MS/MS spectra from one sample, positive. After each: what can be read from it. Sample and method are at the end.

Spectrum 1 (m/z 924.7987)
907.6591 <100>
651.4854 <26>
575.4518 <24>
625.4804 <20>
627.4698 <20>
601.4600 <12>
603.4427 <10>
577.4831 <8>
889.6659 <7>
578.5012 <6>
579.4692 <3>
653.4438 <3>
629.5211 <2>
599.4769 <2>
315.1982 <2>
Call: Composition C59H106NO6+; not identified further. A better scan would help confirm this. Much of the strong signal is not assigned to this ion. RT = 1644 s

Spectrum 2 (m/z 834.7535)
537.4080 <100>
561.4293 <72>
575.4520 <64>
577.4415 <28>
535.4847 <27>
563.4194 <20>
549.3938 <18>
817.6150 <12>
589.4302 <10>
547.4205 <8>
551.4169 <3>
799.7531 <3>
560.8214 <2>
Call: Ion formula probably C52H100NO6+. Much of the strong signal is not assigned to this ion. RT = 1649 s

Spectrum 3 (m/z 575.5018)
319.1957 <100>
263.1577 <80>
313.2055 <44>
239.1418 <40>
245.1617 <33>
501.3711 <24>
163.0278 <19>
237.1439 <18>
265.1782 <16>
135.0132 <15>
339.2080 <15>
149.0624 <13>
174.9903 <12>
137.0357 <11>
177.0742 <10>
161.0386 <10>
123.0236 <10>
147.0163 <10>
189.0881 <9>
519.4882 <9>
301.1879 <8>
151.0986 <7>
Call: Composition C37H67O4+; not identified further. A better scan would help confirm this. Much of the strong signal is not assigned to this ion. RT = 1634 s

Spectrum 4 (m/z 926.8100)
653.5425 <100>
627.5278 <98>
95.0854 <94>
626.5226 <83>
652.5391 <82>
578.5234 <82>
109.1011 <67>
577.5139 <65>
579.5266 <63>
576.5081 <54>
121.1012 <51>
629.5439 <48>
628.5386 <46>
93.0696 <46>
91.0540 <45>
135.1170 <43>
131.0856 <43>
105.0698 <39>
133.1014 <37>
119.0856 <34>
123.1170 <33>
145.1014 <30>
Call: Composition C59H106NO6+; not identified further. The selected precursor is its M+2 isotope peak. RT = 1647 s

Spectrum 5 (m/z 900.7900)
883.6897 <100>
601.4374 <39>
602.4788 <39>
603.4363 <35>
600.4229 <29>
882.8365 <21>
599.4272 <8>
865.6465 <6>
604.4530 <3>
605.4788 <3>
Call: Ion formula probably C57H104NO6+. The selected precursor is its M+2 isotope peak. RT = 1633 s

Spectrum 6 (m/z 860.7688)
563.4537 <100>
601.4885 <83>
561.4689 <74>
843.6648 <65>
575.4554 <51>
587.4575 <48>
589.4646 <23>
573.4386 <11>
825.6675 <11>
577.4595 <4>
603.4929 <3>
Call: Ion formula probably C54H102NO6+. A better scan would help confirm this. Much of the strong signal is not assigned to this ion. RT = 1642 s

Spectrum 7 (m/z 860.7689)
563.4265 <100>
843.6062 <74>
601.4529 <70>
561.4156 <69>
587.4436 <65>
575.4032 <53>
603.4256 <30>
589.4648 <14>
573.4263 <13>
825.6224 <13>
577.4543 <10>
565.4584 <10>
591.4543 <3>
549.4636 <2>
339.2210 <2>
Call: Ion formula probably C54H102NO6+. Much of the strong signal is not assigned to this ion. RT = 1651 s

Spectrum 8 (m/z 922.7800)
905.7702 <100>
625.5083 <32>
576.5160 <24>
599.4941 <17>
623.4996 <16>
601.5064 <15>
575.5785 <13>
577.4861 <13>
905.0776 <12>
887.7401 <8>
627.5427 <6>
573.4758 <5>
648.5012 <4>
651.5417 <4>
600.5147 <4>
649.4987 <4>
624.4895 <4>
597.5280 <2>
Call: Composition C59H104NO6+; not identified further. A better scan would help confirm this. RT = 1615 s

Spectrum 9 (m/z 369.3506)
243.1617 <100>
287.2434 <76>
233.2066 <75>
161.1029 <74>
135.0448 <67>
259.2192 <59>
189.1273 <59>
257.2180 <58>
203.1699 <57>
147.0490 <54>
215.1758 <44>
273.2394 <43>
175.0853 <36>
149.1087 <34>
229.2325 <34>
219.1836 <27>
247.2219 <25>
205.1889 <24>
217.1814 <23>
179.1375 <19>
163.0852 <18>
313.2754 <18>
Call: Composition C27H45+; not identified further. A better scan would help confirm this. Much of the strong signal is not assigned to this ion. RT = 1651 s

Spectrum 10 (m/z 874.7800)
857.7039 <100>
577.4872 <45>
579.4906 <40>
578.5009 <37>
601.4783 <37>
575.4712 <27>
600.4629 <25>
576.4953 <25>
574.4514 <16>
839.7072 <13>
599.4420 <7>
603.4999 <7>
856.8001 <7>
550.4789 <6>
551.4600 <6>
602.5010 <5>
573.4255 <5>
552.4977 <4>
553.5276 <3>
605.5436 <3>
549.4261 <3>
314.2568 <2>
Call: Ion formula probably C55H104NO6+. A better scan would help confirm this. Much of the strong signal is not assigned to this ion. RT = 1647 s

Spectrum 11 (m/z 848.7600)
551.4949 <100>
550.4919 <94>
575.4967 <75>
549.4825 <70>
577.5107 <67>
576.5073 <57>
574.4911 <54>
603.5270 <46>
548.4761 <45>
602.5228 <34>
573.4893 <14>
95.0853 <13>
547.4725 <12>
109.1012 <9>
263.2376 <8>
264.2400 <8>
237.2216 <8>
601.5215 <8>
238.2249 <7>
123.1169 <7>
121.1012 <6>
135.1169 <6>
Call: Composition C53H100NO6+; not identified further. The selected precursor is its M+2 isotope peak. RT = 1628 s

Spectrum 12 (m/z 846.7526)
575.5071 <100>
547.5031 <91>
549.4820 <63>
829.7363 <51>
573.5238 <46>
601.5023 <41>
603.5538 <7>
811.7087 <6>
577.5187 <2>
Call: Ion formula probably C53H100NO6+. RT = 1626 s

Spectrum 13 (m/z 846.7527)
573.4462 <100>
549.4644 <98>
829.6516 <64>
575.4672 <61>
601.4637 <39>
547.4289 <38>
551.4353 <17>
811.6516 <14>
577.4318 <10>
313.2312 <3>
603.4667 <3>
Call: Composition C53H100NO6+; not identified further. A better scan would help confirm this. Much of the strong signal is not assigned to this ion. RT = 1636 s

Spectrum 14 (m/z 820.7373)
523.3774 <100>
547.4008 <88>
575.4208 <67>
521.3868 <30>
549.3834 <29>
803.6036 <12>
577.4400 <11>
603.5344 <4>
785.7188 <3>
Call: Ion formula probably C51H98NO6+. A better scan would help confirm this. Much of the strong signal is not assigned to this ion. RT = 1632 s

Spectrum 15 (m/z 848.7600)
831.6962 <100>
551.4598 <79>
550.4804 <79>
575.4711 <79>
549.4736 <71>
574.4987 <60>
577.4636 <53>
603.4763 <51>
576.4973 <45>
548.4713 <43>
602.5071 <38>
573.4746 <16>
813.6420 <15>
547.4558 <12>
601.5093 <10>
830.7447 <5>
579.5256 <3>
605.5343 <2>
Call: Composition C53H100NO6+; not identified further. The selected precursor is its M+2 isotope peak. RT = 1628 s

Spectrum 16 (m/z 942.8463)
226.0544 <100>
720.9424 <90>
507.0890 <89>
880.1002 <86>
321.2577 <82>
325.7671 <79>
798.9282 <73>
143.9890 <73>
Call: Ion formula probably C60H112NO6+. RT = 1637 s

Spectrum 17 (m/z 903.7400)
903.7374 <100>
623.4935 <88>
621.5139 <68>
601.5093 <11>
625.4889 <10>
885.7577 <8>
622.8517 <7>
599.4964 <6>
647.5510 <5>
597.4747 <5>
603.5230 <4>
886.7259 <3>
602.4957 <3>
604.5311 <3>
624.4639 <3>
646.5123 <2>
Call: Composition C57H100NaO6+; not identified further. A better scan would help confirm this. RT = 1637 s

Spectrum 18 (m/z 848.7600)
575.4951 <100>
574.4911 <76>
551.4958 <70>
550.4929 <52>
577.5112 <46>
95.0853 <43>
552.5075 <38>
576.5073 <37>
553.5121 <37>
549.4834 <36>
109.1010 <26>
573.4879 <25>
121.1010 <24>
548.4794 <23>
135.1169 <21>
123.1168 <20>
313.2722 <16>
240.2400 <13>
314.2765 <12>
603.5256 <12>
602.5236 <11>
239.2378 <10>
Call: Composition C53H100NO6+; not identified further. The selected precursor is its M+2 isotope peak. RT = 1639 s

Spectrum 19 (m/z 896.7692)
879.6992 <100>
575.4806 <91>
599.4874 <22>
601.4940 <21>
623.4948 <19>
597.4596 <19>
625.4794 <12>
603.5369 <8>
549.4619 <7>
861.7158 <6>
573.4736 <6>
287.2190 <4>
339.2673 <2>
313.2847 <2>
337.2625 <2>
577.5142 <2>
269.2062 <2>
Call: Composition C57H102NO6+; not identified further. A better scan would help confirm this. Much of the strong signal is not assigned to this ion. RT = 1621 s

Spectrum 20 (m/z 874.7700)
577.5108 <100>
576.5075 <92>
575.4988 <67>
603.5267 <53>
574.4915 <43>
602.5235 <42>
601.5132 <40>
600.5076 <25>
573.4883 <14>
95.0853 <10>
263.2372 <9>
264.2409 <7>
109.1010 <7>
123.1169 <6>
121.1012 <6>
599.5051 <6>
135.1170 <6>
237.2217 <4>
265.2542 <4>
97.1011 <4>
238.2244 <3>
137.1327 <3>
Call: Fragments with one fitting formula: 135.1170 C10H15+, 123.1169 C9H15+, 121.1012 C9H13+, 109.1010 C8H13+, 95.0853 C7H11+. RT = 1630 s

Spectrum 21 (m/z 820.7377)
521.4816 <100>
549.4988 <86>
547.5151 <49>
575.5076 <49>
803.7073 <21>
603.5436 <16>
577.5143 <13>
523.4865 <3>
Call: Composition C51H98NO6+; not identified further. A better scan would help confirm this. RT = 1624 s

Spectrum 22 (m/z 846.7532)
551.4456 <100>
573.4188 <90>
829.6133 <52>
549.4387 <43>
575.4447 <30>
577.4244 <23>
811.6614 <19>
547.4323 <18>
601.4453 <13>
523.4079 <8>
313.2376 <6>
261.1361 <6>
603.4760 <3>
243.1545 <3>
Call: Composition C53H100NO6+; not identified further. A better scan would help confirm this. Much of the strong signal is not assigned to this ion. RT = 1645 s

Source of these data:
Species: Homo sapiens
Instrument: LTQ Velos ETD
Material: blood plasma
Clinical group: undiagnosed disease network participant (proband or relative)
Method: LC-MS/MS lipidomics positive mode
Dataset: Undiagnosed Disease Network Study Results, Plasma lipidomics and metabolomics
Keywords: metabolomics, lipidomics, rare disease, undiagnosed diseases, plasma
